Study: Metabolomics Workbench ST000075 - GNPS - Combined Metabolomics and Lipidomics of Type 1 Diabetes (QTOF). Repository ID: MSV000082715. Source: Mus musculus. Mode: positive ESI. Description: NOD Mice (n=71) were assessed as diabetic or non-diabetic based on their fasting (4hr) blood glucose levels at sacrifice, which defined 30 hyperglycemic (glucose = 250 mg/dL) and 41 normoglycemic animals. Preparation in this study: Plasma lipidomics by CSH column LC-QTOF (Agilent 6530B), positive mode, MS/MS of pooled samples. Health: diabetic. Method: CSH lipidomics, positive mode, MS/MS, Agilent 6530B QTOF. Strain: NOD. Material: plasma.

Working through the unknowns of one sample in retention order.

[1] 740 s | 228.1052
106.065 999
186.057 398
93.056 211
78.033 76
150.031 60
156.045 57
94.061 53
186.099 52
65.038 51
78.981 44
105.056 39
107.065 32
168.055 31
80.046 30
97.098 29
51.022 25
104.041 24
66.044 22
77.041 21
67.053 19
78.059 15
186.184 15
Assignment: Ion C11H18NO2S+, likely [M+H]+ of C11H17NO2S; structure open. A better scan would help confirm this. Estimated probability 0.70.
Possible structures for C11H17NO2S [M+H]+ (probability): 11% N-(2-propan-2-ylsulfonylethyl)aniline, CC(C)S(=O)(=O)CCNc1ccccc1; 89% none of these
Fragment ions: 65.038: C5H5+ loss of C6H13NO2S; 78.033: C5H4N+ loss of C6H14O2S; 106.065: C7H8N+ loss of C4H10O2S

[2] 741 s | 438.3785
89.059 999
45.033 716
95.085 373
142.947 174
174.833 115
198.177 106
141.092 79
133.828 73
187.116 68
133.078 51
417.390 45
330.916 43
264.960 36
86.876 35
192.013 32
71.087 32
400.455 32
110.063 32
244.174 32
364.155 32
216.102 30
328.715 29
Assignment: By mass alone: 89.059 C4H9O2+, 45.033 C2H5O+. Possible markers: 89.059 (polyethylene glycol unit).

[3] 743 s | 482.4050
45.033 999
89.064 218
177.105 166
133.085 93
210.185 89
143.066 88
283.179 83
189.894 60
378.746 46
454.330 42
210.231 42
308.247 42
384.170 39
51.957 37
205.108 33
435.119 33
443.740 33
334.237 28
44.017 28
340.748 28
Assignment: Ion formula probably C25H56NO7+. This spectrum alone may not be enough to confirm it. Estimated probability 0.79.
Possible structures for C25H52O7 [M+NH4]+ (probability): 18% CCCCCCCCCCCCCOCCOCCOCCOCCOCCOCCO; 7% CCCCCCCCCCCC(C)OCCOCCOCCOCCOCCOCCO (in silico); 75% none of these
Fragment ions: 45.033: C2H5O+; 210.185: C13H24NO+

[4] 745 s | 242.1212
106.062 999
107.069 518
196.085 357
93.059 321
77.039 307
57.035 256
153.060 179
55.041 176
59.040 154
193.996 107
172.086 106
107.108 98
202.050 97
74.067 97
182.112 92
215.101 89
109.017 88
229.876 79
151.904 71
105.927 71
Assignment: Ion formula probably C12H20NO2S+. A better scan would help confirm this. Some main peaks are unassigned, so the spectrum may be mixed.

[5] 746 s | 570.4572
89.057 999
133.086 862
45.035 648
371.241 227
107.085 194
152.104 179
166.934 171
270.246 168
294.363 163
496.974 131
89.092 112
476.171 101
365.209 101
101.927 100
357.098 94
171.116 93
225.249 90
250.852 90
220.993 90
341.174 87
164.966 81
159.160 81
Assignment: Ion formula probably C29H64NO9+. Some main peaks are unassigned, so the spectrum may be mixed.

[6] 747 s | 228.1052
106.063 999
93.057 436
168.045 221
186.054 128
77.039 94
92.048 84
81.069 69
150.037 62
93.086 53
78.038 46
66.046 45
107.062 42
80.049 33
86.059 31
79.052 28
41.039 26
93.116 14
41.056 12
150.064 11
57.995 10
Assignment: Ion formula probably C11H18NO2S+. A better scan would help confirm this. Some main peaks are unassigned, so the spectrum may be mixed.

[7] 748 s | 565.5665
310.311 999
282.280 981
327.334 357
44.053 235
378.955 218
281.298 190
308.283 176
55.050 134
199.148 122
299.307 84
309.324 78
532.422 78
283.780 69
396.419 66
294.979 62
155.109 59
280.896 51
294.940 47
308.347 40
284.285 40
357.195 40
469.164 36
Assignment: Ion C36H73N2O2+, likely [M+H]+ of C36H72N2O2; structure open. Estimated probability 0.84.
Possible structures for C36H72N2O2 [M+H]+ (probability): 38% N-[2-(hexadecanoylamino)ethyl]octadecanamide, CCCCCCCCCCCCCCCCCC(=O)NCCNC(=O)CCCCCCCCCCCCCCC; 28% N-[4-(hexadecanoylamino)butyl]hexadecanamide, CCCCCCCCCCCCCCCC(=O)NCCCCNC(=O)CCCCCCCCCCCCCCC; 34% none of these
Fragment ions: 199.148: C15H19+; 282.280: C18H36NO+; 299.307: C18H39N2O+; 310.311: C20H40NO+; 396.419: C26H54NO+ loss of C10H19NO

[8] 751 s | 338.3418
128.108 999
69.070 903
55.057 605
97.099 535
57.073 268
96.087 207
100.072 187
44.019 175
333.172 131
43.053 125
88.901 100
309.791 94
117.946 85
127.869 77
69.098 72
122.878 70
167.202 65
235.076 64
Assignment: The ion is C22H44NO+. Some main peaks are unassigned, so the spectrum may be mixed.

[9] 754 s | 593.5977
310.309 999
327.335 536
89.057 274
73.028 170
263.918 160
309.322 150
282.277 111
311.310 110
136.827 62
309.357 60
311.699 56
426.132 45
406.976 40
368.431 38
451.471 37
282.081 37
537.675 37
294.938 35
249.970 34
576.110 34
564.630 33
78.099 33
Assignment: [M+H]+ of C38H76N2O2; a weak lead is CCCCCCCCCCCCCCCCCC(=O)NCCNC(=O)CCCCCCCCCCCCCCCCC or something close to it.

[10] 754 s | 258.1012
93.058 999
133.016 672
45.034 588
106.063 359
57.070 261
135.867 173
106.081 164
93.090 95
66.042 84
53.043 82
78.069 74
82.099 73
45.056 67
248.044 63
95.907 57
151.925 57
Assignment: By mass alone: 57.070 C4H9+, 45.034 C2H5O+.

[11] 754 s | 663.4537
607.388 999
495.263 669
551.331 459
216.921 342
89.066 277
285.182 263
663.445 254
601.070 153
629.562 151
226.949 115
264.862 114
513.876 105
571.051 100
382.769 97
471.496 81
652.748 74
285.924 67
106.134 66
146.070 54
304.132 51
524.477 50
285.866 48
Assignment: [M+H]+ of C42H63O4P; a weak lead is Tris(2,4-di-tert-butylphenyl)phosphate, CC(C)(C)c1ccc(OP(=O)(Oc2ccc(C(C)(C)C)cc2C(C)(C)C)Oc2ccc(C(C)(C)C)cc2C(C)(C)C)c(C(C)(C)C)c1 or something close to it. Likely class: Organic phosphoric acids and derivatives. Estimated probability 0.58.
Possible structures for C42H63O4P [M+H]+ (probability): 43% Tris(2,4-di-tert-butylphenyl)phosphate, CC(C)(C)c1ccc(OP(=O)(Oc2ccc(C(C)(C)C)cc2C(C)(C)C)Oc2ccc(C(C)(C)C)cc2C(C)(C)C)c(C(C)(C)C)c1; 57% none of these
Fragment ions: 495.263: C30H40O4P+ loss of C12H24; 551.331: C34H48O4P+ loss of C8H16; 607.388: C38H56O4P+ loss of C4H8

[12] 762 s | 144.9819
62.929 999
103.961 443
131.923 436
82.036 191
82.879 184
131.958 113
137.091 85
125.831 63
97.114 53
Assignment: Reads as inorganic or metal-containing ion. Estimated probability 0.65.

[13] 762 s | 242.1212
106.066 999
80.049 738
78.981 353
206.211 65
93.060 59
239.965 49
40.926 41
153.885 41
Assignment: By mass alone: 106.066 C7H8N+, 80.049 C5H6N+.

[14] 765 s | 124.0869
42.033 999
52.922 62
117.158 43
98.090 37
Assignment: Ion C6H10N3+, likely [M+H]+ of C6H9N3; structure open. Estimated probability 0.78.
Possible structures for C6H9N3 [M+H]+ (probability): 34% benzene-1,3,5-triamine, Nc1cc(N)cc(N)c1; 10% 3,3'-Iminobispropanenitrile, N#CCCNCCC#N; 8% benzene-1,2,4-triamine, Nc1ccc(N)c(N)c1; 5% 2-amino-4,6-dimethylpyrimidine, Cc1cc(C)nc(N)n1; 43% none of these
Fragment ions: 42.033: C2H4N+ loss of C4H6N2

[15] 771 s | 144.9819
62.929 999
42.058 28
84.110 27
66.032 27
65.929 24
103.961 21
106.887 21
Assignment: Reads as inorganic or metal-containing ion. Estimated probability 0.65.

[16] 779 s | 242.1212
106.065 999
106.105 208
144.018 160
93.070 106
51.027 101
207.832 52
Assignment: Ion C12H20NO2S+, likely [M+H]+ of C12H19NO2S; structure open. Estimated probability 0.74.
Fragment ions: 93.070: C7H9+ loss of C5H11NO2S; 106.065: C7H8N+ loss of C5H12O2S

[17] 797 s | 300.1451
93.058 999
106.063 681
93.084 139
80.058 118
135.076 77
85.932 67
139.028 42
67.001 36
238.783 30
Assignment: Formula candidates: C14H22NO6+ 0.09.

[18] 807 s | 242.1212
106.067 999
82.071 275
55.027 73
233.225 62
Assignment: Ion formula probably C12H20NO2S+.

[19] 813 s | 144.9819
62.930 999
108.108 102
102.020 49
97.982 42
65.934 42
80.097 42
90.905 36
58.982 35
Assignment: Reads as inorganic or metal-containing ion. Estimated probability 0.65.

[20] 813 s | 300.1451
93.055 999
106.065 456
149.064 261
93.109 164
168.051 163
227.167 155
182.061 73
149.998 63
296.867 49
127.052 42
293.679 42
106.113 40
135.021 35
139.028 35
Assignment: By mass alone: 106.065 C7H8N+, 93.055 C3H9O3+. Formula candidates: C14H22NO6+ 0.19.

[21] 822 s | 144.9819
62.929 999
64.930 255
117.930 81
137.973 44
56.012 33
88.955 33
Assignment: Reads as inorganic or metal-containing ion. Estimated probability 0.65.

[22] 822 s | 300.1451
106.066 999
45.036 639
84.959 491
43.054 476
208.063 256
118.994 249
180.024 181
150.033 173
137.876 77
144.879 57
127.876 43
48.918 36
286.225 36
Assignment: By mass alone: 106.066 C7H8N+, 43.054 C3H7+.

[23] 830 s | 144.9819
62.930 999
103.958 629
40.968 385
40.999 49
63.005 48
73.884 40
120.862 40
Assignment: Reads as inorganic or metal-containing ion. A better scan would help confirm this. Estimated probability 0.73.

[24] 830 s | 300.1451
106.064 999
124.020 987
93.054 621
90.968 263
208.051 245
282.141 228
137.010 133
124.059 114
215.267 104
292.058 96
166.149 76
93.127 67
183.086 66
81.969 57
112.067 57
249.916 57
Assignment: By mass alone: 106.064 C7H8N+, 93.054 C3H9O3+.
